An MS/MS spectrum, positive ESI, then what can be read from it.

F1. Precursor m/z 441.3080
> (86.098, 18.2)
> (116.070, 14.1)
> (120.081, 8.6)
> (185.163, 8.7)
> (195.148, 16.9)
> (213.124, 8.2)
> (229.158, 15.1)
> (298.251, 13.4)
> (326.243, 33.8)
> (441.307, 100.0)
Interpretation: C22H41N4O5+; most likely C22H40N4O5 as [M+H]+. No structure assigned. A better scan would help confirm this. Retention time: 2.8 min.
Annotated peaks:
- 116.070 C5H10NO2+
- 120.081 C8H10N+
- 213.124 C10H17N2O3+
- 229.158 C14H19N3+•
- 326.243 C17H32N3O3+
- 441.307 C22H41N4O5+ (precursor)

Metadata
Sample origin: Mus musculus
MS platform: maXis
Preparation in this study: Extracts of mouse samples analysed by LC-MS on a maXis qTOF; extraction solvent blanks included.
Model: MUP-uPA
Genotype: wild type
Data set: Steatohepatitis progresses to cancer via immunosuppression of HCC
Tags: HCC, NAFLD, NASH
